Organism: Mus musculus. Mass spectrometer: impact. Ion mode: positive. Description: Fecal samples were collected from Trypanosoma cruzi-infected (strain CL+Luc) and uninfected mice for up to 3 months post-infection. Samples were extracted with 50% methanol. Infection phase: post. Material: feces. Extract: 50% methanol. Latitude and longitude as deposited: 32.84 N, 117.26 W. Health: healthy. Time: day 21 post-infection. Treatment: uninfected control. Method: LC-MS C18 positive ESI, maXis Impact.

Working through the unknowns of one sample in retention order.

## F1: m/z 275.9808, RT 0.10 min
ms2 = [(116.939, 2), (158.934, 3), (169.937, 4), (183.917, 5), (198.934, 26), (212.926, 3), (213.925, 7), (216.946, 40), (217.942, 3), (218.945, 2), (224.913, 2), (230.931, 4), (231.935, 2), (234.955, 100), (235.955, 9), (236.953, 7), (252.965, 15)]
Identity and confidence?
Likely inorganic or metal-containing ion.

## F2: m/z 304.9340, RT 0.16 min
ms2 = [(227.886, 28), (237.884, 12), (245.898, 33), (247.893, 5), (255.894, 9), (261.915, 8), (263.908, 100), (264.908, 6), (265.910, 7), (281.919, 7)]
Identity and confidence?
Likely inorganic or metal-containing ion.

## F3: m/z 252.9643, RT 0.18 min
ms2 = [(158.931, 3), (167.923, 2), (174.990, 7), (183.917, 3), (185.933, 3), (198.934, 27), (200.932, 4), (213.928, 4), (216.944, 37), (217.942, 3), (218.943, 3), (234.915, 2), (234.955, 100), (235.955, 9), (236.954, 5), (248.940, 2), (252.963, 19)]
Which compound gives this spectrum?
Likely inorganic or metal-containing ion.

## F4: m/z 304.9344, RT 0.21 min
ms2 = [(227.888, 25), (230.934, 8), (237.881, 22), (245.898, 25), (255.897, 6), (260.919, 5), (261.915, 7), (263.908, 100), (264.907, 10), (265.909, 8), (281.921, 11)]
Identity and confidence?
Likely inorganic or metal-containing ion.

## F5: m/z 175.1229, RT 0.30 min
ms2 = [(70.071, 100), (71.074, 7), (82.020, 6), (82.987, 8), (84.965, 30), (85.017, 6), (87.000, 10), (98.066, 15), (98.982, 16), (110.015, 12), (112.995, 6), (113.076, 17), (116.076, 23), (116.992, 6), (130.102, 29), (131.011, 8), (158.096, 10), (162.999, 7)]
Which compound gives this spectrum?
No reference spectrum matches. No formula scored well. Precursor loses NH3 to 158.096, CH3NO to 130.102.

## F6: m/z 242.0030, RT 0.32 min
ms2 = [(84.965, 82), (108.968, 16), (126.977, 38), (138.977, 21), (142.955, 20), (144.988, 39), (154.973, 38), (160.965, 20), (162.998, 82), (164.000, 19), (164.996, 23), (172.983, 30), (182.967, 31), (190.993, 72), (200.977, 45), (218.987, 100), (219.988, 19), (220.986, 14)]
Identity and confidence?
Likely inorganic or metal-containing ion.

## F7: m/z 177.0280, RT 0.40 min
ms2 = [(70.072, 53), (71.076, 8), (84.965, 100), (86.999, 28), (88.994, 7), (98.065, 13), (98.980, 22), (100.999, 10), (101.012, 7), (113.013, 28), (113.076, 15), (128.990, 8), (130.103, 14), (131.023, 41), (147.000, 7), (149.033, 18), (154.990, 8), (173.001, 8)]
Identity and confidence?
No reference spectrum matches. No formula scored well. Precursor loses CO to 149.033, CH2O2 to 131.023, C6H6 to 98.980.

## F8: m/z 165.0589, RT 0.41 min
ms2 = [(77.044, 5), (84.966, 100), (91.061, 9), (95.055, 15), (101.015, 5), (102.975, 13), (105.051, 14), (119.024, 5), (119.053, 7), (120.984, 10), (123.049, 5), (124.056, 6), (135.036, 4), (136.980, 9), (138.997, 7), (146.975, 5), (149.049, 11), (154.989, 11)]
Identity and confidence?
Likely inorganic or metal-containing ion. This scan alone may not settle the call.
